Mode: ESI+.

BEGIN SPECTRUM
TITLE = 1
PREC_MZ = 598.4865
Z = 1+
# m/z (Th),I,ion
81.0701,14,C6H9+
95.0856,19,C7H11+
105.0700,13,C8H9+
109.1013,12,C8H13+
121.1012,20,C9H13+
135.0804,41,C9H11O+
147.1168,12,C11H15+
151.0755,75,C9H11O2+
153.0911,100,C9H13O2+
161.1326,9,C12H17+
191.1067,53,C12H15O2+
205.1225,12,C13H17O2+
219.2107,9,C16H27+
237.2213,16,C16H29O+
325.2166,12,C22H29O2+
343.2271,11,C22H31O3+
389.3051,11,C25H41O3+
429.3368,21,C28H45O3+ (loss of C10H19NO)
END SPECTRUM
Best ion formula, uncertain: C38H64NO4+. A better scan would help confirm this. Observed at 10.7 min.

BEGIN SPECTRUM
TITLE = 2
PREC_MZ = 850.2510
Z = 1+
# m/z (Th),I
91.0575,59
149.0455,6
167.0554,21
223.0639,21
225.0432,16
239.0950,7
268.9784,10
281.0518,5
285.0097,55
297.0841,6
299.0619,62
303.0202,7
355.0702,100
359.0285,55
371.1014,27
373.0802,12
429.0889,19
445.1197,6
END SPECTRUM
Reads as siloxane background ion. Observed at 10.8 min.

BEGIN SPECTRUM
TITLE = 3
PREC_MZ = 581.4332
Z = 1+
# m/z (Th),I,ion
81.0701,28,C6H9+
93.0700,28,C7H9+
95.0857,43,C7H11+
107.0857,26,C8H11+
119.0856,49,C9H11+
121.1012,34,C9H13+
133.0649,100,C9H9O+
133.1012,32,C10H13+
145.1015,27,C11H13+
147.1170,33,C11H15+
157.1014,30,C12H13+
161.1329,30,C12H17+
171.1166,23,C13H15+
175.1487,23,C13H19+
197.1323,28,C15H17+
203.1434,54,C14H19O+
209.1325,24,C16H17+
221.1540,25,C14H21O2+
END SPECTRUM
[M+H]+ of C41H56O2; a weak lead is COC(C)(C)CC=CC(C)=CC=CC(C)=CC=CC(C)=CC=CC=C(C)C=CC=C(C)C=CC1=C(C)C(=O)CCC1(C)C or something close to it. Class: Prenol lipids. Observed at 10.9 min.
Structure candidates for C41H56O2 [M+H]+, most likely first: COC(C)(C)CC=CC(C)=CC=CC(C)=CC=CC(C)=CC=CC=C(C)C=CC=C(C)C=CC1=C(C)C(=O)CCC1(C)C (0.35); not listed (0.65)

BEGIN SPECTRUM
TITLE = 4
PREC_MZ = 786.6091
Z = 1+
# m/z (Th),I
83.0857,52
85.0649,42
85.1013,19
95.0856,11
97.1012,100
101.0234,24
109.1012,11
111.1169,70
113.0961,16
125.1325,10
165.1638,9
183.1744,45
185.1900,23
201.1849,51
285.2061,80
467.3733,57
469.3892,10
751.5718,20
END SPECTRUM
Precursor loses H2O + NH3 to 751.5718. Low-mass fragments fit 165.1638 C12H21+, 125.1325 C9H17+, 111.1169 C8H15+, 109.1012 C8H13+, 101.0234 C4H5O3+, 97.1012 C7H13+, 95.0856 C7H11+, 85.1013 C6H13+, 85.0649 C5H9O+, 83.0857 C6H11+. No confident formula. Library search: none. Observed at 10.9 min.

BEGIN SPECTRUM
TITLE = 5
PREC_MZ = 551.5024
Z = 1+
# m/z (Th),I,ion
81.0701,60,C6H9+
83.0857,35,C6H11+
85.0650,23,C5H9O+
93.0701,19,C7H9+
95.0857,65,C7H11+
97.0651,33,C6H9O+
97.1014,20,C7H13+
107.0855,27,C8H11+
109.1014,39,C8H13+
111.0805,40,C7H11O+
113.0959,21,C7H13O+
121.1014,28,C9H13+
135.1167,28,C10H15+
149.1328,24,C11H17+
163.1483,21,C12H19+
219.2110,23,C16H27+
237.2218,100,C16H29O+
255.2321,28,C16H31O2+
END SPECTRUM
Best ion formula, uncertain: C35H67O4+. Observed at 11.0 min.

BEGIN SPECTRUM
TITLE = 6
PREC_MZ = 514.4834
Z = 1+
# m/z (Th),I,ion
81.0701,72,C6H9+
83.0857,49,C6H11+
89.0598,37,
95.0856,82,C7H11+
97.1013,54,C7H13+
103.0754,35,C5H11O2+
109.1013,50,C8H13+
111.1168,25,C8H15+
121.0861,42,C5H13O3+
121.1008,18,C9H13+
123.1168,32,C9H15+
135.1168,43,C10H15+
137.1325,18,C10H17+
149.1326,34,C11H17+
163.1485,14,C12H19+
359.3676,57,
377.3780,100,
497.4560,29,C31H61O4+ (loss of NH3)
END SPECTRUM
Best ion formula, uncertain: C31H64NO4+. Observed at 11.0 min.

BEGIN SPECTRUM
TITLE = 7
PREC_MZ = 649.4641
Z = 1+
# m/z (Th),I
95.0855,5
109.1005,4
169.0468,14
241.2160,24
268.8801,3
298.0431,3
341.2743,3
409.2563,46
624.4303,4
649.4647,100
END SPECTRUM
Low-mass fragments fit 109.1005 C8H13+, 95.0855 C7H11+. Formula candidates: C36H66NaO8+, score 0.11. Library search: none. Observed at 11.0 min.

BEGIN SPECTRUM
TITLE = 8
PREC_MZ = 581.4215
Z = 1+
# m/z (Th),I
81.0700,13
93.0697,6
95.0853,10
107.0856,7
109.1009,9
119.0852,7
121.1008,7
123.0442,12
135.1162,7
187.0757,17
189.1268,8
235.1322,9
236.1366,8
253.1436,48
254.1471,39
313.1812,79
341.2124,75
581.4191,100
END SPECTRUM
Low-mass fragments fit 135.1162 C10H15+, 123.0442 C7H7O2+, 121.1008 C9H13+, 119.0852 C9H11+, 109.1009 C8H13+, 107.0856 C8H11+, 95.0853 C7H11+, 93.0697 C7H9+, 81.0700 C6H9+. No confident formula. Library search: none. Observed at 11.1 min.

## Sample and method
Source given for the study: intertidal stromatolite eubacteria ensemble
Instrument: Q Exactive
Preparation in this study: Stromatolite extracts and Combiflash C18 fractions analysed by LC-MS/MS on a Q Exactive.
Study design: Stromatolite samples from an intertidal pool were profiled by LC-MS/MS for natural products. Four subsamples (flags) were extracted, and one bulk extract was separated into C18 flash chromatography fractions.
Setting: intertidal pool
Title: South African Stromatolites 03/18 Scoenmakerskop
